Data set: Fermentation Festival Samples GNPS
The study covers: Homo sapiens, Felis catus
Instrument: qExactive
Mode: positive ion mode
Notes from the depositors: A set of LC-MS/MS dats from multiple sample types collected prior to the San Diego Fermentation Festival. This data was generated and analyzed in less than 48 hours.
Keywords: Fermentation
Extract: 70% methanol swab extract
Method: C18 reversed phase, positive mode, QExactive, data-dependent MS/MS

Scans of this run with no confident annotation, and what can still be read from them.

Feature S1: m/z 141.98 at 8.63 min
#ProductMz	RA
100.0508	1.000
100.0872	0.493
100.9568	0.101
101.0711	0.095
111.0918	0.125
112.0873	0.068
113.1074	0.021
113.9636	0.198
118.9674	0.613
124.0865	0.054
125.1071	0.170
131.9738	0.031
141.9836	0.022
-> No confident match or formula.

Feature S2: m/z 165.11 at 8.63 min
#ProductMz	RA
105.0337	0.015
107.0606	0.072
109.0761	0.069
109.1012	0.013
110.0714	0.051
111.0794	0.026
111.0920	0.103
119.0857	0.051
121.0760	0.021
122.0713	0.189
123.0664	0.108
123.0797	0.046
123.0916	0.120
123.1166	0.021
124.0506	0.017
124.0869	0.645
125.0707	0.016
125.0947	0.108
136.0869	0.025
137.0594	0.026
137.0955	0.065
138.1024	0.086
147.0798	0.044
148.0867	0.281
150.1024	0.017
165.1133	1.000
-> Low-mass fragments fit 111.0920 C6H11N2+.

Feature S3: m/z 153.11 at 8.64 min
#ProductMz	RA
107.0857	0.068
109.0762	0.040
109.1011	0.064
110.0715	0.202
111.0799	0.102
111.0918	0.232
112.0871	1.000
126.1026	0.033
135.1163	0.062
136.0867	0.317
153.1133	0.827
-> No confident match or formula.

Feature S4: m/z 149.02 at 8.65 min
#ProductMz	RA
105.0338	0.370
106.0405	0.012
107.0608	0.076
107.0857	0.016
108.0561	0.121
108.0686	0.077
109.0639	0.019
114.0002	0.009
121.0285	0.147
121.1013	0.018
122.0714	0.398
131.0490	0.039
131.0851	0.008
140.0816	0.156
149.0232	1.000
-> Unknown.

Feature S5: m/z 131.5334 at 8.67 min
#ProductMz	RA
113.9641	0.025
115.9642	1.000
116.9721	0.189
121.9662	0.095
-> Reads as inorganic or metal-containing ion.

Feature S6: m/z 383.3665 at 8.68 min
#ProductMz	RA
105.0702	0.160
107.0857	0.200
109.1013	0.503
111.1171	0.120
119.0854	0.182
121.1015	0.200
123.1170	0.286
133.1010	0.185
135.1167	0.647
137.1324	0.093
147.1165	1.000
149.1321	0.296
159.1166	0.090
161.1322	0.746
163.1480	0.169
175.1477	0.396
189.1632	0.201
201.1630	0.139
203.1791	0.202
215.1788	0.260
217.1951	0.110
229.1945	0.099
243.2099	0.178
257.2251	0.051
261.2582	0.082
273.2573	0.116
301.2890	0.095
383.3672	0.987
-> Low-mass fragments fit 163.1480 C12H19+, 161.1322 C12H17+, 159.1166 C12H15+, 149.1321 C11H17+, 147.1165 C11H15+, 137.1324 C10H17+, 135.1167 C10H15+, 133.1010 C10H13+, 123.1170 C9H15+, 119.0854 C9H11+, 111.1171 C8H15+, 109.1013 C8H13+, 107.0857 C8H11+, 105.0702 C8H9+.

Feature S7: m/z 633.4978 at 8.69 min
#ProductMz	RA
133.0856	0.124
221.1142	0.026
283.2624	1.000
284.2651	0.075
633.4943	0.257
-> Low-mass fragments fit 133.0856 C6H13O3+.

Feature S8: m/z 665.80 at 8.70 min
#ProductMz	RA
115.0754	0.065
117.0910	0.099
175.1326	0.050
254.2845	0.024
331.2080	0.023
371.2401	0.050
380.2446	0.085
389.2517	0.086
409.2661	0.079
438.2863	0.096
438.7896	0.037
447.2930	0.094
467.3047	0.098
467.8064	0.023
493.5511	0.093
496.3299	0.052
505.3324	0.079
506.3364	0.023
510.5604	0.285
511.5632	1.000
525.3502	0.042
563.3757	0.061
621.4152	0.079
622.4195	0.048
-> Low-mass fragments fit 117.0910 C6H13O2+, 115.0754 C6H11O2+.

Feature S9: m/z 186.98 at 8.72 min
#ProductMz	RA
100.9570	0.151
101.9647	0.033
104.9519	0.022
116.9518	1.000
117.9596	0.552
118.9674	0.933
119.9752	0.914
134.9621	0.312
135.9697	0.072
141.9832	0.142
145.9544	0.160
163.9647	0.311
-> Reads as inorganic or metal-containing ion.

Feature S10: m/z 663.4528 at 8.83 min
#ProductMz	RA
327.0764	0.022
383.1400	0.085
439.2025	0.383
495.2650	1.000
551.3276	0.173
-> No annotation.

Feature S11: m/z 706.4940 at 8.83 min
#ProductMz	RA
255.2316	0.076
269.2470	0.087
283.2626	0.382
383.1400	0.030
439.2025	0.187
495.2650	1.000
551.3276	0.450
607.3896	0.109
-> Not annotated.

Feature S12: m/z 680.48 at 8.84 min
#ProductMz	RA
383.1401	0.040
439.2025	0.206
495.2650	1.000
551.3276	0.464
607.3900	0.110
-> No annotation.

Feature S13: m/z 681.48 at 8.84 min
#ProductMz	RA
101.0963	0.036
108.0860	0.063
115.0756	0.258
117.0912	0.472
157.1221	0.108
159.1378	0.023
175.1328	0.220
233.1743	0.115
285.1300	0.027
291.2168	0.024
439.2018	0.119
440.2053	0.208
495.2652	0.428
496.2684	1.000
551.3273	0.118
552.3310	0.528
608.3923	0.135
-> Low-mass fragments fit 157.1221 C9H17O2+, 117.0912 C6H13O2+, 115.0756 C6H11O2+.

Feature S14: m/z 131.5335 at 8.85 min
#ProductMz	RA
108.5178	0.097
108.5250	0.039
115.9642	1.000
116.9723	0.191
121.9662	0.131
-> Reads as inorganic or metal-containing ion.

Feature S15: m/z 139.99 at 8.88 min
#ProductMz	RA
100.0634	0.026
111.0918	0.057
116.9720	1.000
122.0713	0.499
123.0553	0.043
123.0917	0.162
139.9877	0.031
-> No annotation.

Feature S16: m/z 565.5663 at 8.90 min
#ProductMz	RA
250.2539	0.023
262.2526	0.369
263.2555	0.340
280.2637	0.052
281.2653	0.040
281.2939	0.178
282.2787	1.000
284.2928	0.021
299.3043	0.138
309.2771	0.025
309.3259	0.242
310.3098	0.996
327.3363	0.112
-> Not annotated.

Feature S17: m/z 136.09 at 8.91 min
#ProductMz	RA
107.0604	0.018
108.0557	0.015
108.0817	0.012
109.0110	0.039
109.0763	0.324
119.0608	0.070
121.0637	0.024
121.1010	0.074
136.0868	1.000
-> Unknown.

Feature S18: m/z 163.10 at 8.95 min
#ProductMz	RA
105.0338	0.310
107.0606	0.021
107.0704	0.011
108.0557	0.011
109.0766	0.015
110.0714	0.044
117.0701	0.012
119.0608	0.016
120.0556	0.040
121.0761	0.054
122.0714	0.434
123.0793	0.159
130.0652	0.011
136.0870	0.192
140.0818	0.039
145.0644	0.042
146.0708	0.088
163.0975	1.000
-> No confident match or formula.

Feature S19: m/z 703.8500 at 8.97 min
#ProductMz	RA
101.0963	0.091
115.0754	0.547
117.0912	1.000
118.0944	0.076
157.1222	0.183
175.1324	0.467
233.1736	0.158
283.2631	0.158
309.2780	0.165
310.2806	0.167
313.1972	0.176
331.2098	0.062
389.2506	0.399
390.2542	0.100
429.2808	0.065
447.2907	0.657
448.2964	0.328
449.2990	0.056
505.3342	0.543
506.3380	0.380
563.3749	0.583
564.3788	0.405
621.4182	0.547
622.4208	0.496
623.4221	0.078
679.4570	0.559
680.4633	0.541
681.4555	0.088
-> Low-mass fragments fit 157.1222 C9H17O2+, 117.0912 C6H13O2+, 115.0754 C6H11O2+, 101.0963 C6H13O+.
